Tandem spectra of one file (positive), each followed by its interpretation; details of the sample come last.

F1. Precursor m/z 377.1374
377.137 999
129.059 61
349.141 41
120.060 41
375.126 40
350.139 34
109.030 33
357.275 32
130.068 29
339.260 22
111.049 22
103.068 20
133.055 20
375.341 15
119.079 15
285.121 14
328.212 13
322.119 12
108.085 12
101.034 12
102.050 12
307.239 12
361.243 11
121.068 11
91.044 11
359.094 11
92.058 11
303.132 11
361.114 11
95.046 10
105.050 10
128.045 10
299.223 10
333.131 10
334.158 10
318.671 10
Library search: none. Formula: undetermined. Mass differences fit CO to 349.141. Low-mass fragments fit 119.079 C4H11N2O2+. RT = 17.8 min

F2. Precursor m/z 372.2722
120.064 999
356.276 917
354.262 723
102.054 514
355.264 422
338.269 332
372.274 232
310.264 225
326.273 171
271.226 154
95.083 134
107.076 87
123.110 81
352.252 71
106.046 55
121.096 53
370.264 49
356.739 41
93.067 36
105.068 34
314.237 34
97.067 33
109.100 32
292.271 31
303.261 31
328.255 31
Likely formula C20H37NO5 ([M+H]+, ion C20H38NO5+). (p = 0.75). RT = 18.3 min.
Structure candidates for C20H37NO5 [M+H]+, most likely first: CCCCCCCCC(=O)CCCCCCC(=O)NC(C(=O)O)C(C)O (in silico) (0.13); not listed (0.87)

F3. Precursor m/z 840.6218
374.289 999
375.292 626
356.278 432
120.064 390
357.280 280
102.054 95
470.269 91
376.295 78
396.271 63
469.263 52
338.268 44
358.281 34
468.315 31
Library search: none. Formula: undetermined. Low-mass fragments fit 120.064 C4H10NO3+, 102.054 C4H8NO2+. RT = 17.9 min

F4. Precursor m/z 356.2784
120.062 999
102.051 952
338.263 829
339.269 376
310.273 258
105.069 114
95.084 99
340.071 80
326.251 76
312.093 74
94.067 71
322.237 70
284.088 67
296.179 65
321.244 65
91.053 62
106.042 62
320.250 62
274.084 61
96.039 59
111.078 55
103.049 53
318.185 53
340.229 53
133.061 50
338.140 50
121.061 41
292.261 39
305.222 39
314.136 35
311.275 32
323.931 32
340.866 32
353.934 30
Main product ions: 322.237 C19H32NO3+, 310.273 C19H36NO2+, 105.069 C8H9+, 95.084 C7H11+. Likely formula C20H37NO4 ([M+H]+, ion C20H38NO4+). Some main peaks are unassigned, so the spectrum may be mixed. RT = 17.8 min

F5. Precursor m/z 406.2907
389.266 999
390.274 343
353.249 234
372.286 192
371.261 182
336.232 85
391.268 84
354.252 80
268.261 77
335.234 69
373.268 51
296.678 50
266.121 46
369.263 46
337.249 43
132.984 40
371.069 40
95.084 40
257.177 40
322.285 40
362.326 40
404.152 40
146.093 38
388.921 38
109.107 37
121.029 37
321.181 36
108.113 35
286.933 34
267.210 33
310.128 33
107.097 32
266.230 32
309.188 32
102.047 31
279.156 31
Best ion formula, uncertain: C24H40NO4+. The call may need more than this one scan. (p = 0.55). RT = 17.8 min.
Structure candidates for C24H36O4 [M+NH4]+, most likely first: 3,12-Diketocholanic acid, CC(CCC(=O)O)C1CCC2C3CCC4CC(=O)CCC4(C)C3CC(=O)C12C (0.20); not listed (0.80)

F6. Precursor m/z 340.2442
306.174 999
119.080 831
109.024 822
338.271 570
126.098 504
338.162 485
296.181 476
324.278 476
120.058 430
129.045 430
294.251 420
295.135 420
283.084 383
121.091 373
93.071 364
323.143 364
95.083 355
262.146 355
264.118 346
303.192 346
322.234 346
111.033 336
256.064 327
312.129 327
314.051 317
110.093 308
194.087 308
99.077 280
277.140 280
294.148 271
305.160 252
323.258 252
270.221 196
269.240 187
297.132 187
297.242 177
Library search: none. Formula: undetermined. Mass differences fit H2O to 322.234. Low-mass fragments fit 93.071 C7H9+. RT = 18.0 min

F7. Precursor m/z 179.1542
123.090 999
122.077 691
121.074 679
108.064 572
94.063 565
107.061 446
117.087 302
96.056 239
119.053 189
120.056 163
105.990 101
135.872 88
Fragments: 123.090 C7H11N2+, 107.061 C6H7N2+, 94.063 C6H8N+. Likely formula C11H18N2 ([M+H]+, ion C11H19N2+). Some main peaks are unassigned, so the spectrum may be mixed. RT = 18.4 min

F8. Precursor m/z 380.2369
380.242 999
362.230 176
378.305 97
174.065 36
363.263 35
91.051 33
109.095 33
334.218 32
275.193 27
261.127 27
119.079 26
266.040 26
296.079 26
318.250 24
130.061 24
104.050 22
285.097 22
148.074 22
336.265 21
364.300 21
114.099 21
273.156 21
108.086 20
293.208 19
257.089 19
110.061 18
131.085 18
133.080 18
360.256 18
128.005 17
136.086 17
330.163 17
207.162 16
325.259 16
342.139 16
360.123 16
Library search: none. Formula: undetermined. Low-mass fragments fit 110.061 C6H8NO+. RT = 17.9 min

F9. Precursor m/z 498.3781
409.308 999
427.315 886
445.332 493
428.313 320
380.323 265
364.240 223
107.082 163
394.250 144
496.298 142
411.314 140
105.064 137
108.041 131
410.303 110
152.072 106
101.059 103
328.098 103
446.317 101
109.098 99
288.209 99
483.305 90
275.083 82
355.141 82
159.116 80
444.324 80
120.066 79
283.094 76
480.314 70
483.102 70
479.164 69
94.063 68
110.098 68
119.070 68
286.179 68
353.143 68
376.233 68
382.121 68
Fragment formulas: 445.332 C28H45O4+, 428.313 C27H42NO3+, 427.315 C28H43O3+, 409.308 C28H41O2+. Best ion formula, uncertain: C28H52NO6+. (p = 0.63). RT = 18.2 min

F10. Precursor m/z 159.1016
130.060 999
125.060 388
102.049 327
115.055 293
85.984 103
Likely formula C8H14O3 ([M+H]+, ion C8H15O3+). (p = 0.74). RT = 18.2 min

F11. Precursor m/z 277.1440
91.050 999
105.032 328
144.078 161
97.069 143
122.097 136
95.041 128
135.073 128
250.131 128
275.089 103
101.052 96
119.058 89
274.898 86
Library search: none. Formula: undetermined. Mass differences fit HCN to 250.131. Low-mass fragments fit 122.097 C8H12N+. RT = 18.2 min

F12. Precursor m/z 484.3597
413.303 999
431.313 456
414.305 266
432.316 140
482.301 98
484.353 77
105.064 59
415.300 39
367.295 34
Peaks explained: 431.313 C27H43O4+, 413.303 C27H41O3+. [M+NH4]+ of C27H46O6; probably CC(CCCC(CO)C(=O)O)C1CCC2C3C(O)CC4CC(O)CCC4(C)C3CC(O)C12C or a near isomer. (p = 0.82). RT = 17.9 min.
Structure candidates for C27H46O6 [M+NH4]+, most likely first: CC(CCC(O)C(C)C(=O)O)C1CCC2C3C(O)CC4CC(O)CCC4(C)C3CC(O)C12C (0.29); CC(CCCC(C)(O)C(=O)O)C1CCC2C3C(O)CC4CC(O)CCC4(C)C3CC(O)C12C (0.09); CC(CC(O)CC(C)C1CCC2C3C(O)CC4CC(O)CCC4(C)C3CC(O)C12C)C(=O)O (0.08); CC(CCCC(C)C1CCC2C3C(O)C(O)C4CC(O)CCC4(C)C3CC(O)C12C)C(=O)O (0.07); CC(CCCC(CO)C(=O)O)C1CCC2C3C(O)CC4CC(O)CCC4(C)C3CC(O)C12C (0.05); not listed (0.42)

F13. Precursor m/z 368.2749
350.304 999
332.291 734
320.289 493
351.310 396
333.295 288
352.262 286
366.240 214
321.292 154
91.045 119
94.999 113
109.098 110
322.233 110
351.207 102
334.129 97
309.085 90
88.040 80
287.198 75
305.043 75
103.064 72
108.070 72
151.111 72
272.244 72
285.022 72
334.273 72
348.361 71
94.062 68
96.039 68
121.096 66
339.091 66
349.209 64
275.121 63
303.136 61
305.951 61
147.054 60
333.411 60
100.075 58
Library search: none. Formula: undetermined. Mass differences fit C2H6O to 322.233. Low-mass fragments fit 88.040 C3H6NO2+. RT = 18.5 min

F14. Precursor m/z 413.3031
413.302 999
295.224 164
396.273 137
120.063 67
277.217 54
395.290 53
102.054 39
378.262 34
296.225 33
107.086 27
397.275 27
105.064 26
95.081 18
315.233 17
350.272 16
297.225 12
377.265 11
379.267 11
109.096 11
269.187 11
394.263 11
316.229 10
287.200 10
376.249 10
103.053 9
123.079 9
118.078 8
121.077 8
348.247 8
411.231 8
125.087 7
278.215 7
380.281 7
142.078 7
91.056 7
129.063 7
Fragment formulas: 396.273 C22H38NO5+, 120.063 C4H10NO3+. Best ion formula, uncertain: C22H41N2O5+. (p = 0.51). RT = 17.8 min

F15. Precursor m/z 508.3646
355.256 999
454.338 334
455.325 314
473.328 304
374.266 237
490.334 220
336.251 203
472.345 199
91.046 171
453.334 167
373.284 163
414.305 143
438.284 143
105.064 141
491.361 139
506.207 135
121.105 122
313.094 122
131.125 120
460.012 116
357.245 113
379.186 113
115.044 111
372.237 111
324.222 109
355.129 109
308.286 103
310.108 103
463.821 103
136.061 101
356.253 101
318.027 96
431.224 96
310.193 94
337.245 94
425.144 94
Main product ions: 473.328 C29H45O5+, 472.345 C29H46NO4+, 374.266 C23H36NO3+, 336.251 C20H34NO3+. Best ion formula, uncertain: C29H50NO6+. RT = 18.2 min

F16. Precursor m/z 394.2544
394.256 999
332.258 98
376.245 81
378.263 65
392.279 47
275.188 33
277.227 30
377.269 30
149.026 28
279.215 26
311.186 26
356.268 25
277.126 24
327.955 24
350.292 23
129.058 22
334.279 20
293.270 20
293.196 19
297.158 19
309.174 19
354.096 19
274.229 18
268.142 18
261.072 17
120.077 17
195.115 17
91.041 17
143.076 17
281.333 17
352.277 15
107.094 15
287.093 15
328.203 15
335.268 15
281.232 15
Best ion formula, uncertain: C20H37NNaO5+. Another ion of the same compound would help confirm this. RT = 18.3 min

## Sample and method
Species: Bacteria (unidentified marine isolate)
Acquired on: micrOTOF-Q II
Study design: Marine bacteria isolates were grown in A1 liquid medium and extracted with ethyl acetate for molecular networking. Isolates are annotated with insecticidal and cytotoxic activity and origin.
Medium: A1 liquid medium
Method: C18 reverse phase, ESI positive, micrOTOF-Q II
Material: bacterial culture extract
Insecticidal activity class: C
Extract: ethyl acetate
Study: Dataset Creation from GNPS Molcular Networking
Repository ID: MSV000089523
